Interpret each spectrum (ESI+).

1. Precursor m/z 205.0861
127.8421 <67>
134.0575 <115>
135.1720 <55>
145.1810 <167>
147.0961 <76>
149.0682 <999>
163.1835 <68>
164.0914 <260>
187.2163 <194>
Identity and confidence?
Tentative composition C12H13O3+. A better scan would help confirm this. Some main peaks are unassigned, so the spectrum may be mixed. Observed at 32.3 min.

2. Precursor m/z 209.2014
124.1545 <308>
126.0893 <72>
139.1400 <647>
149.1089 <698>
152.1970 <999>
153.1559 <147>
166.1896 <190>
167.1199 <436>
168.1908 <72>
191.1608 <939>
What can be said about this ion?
Tentative composition C13H25N2+. A better scan would help confirm this. Observed at 32.3 min.

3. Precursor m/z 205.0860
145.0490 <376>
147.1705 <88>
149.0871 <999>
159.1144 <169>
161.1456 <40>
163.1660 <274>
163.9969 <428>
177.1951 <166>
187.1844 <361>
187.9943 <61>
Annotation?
Tentative composition C12H13O3+. A better scan would help confirm this. Some main peaks are unassigned, so the spectrum may be mixed. Observed at 32.5 min.

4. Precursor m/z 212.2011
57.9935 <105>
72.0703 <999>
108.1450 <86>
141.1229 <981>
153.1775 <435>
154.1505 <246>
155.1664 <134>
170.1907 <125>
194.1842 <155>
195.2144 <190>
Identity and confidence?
Tentative composition C13H26NO+. Observed at 32.6 min.

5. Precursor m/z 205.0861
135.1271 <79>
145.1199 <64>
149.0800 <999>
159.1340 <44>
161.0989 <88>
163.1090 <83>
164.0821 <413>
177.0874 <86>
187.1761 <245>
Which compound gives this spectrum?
Tentative composition C12H13O3+. A better scan would help confirm this. Observed at 32.6 min.

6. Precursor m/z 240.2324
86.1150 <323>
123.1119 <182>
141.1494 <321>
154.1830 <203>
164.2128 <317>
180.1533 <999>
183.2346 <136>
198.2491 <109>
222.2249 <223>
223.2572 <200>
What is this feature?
Tentative composition C15H30NO+. A better scan would help confirm this. Observed at 32.7 min.

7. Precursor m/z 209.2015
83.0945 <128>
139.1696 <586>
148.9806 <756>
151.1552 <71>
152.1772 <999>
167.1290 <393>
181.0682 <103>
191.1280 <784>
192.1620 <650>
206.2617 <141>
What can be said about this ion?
Reads as siloxane background ion. A better scan would help confirm this. Observed at 32.7 min.

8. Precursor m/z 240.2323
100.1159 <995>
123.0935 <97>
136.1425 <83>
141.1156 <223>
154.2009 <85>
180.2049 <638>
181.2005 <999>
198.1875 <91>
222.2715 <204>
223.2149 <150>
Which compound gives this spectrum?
Tentative composition C15H30NO+. A better scan would help confirm this. Observed at 32.8 min.

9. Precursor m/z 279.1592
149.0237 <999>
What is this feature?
[M+H]+ of C16H22O4; a weak lead is Dibutyl phthalate, CCCCOC(=O)c1ccccc1C(=O)OCCCC or something close to it. Class: Benzene and substituted derivatives. Observed at 32.9 min.
Candidates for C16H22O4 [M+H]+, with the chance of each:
- Dibutyl phthalate, CCCCOC(=O)c1ccccc1C(=O)OCCCC: 0.52
- Diisobutyl phthalate, CC(C)COC(=O)c1ccccc1C(=O)OCC(C)C: 0.06
- Octyl hydrogen phthalate, CCCCCCCCOC(=O)c1ccccc1C(=O)O: 0.05
- not listed: 0.37
Fragment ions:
- 149.0237 C8H5O3+

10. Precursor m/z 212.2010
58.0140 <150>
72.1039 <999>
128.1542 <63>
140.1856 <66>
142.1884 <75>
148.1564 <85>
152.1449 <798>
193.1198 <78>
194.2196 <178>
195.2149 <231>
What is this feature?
Tentative composition C13H26NO+. Observed at 33.0 min.

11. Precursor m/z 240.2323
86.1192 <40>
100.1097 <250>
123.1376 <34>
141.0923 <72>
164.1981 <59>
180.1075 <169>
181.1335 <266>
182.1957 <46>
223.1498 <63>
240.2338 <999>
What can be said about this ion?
Tentative composition C15H30NO+. A better scan would help confirm this. Observed at 33.0 min.

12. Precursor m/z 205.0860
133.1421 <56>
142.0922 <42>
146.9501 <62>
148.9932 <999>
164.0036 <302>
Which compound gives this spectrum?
The ion is C12H13O3+. A better scan would help confirm this. Some main peaks are unassigned, so the spectrum may be mixed. Observed at 33.2 min.

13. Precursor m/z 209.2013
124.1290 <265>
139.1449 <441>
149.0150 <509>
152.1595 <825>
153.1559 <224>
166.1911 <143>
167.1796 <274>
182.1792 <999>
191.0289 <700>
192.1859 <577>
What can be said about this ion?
Tentative composition C13H25N2+. A better scan would help confirm this. Observed at 33.3 min.

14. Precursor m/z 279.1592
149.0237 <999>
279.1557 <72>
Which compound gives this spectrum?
Likely formula C16H22O4 ([M+H]+, ion C16H23O4+). Class: Benzene and substituted derivatives. Observed at 33.3 min.
Candidates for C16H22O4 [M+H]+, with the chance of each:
- Dibutyl phthalate, CCCCOC(=O)c1ccccc1C(=O)OCCCC: 0.30
- Diisobutyl phthalate, CC(C)COC(=O)c1ccccc1C(=O)OCC(C)C: 0.06
- Octyl hydrogen phthalate, CCCCCCCCOC(=O)c1ccccc1C(=O)O: 0.05
- not listed: 0.59
Fragment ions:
- 149.0237 C8H5O3+

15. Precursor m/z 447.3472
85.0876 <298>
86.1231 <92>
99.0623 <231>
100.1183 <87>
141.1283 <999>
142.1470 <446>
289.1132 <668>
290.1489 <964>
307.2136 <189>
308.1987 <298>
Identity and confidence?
Tentative composition C28H47O4+. Observed at 33.3 min.

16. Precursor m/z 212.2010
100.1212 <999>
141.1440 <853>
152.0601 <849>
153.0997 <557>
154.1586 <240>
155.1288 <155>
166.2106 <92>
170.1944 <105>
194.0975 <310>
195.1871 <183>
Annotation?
Tentative composition C13H26NO+. Observed at 33.4 min.

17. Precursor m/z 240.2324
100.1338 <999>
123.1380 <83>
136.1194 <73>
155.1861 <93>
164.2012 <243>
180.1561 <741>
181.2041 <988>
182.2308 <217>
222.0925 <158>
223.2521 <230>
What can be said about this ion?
Tentative composition C15H30NO+. A better scan would help confirm this. Observed at 33.6 min.

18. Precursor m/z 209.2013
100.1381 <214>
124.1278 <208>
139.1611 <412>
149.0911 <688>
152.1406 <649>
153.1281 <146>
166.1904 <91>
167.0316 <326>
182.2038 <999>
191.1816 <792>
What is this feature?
Tentative composition C13H25N2+. A better scan would help confirm this. Observed at 33.6 min.

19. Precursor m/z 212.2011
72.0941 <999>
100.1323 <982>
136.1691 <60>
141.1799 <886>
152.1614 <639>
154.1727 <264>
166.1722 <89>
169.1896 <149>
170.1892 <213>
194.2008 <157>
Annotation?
Tentative composition C13H26NO+. Observed at 33.7 min.

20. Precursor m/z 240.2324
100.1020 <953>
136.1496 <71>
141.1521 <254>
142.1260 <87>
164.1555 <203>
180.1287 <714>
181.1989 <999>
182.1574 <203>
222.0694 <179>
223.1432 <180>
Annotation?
Tentative composition C15H30NO+. A better scan would help confirm this. Observed at 33.8 min.

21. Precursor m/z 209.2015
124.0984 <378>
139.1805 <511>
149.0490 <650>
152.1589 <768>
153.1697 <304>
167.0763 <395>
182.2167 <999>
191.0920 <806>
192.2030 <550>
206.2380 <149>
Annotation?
Reads as siloxane background ion. A better scan would help confirm this. Observed at 33.8 min.

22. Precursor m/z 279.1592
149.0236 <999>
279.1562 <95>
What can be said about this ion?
Likely formula C16H22O4 ([M+H]+, ion C16H23O4+). Class: Benzene and substituted derivatives. A better scan would help confirm this. Observed at 33.8 min.
Candidates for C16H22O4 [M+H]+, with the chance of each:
- Dibutyl phthalate, CCCCOC(=O)c1ccccc1C(=O)OCCCC: 0.27
- Diisobutyl phthalate, CC(C)COC(=O)c1ccccc1C(=O)OCC(C)C: 0.06
- Octyl hydrogen phthalate, CCCCCCCCOC(=O)c1ccccc1C(=O)O: 0.05
- not listed: 0.62
Fragment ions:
- 149.0236 C8H5O3+

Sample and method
Mass spectrometer: LTQ Velos ETD
Method: LC-MS/MS lipidomics, positive mode
Run type: pooled QC
Study: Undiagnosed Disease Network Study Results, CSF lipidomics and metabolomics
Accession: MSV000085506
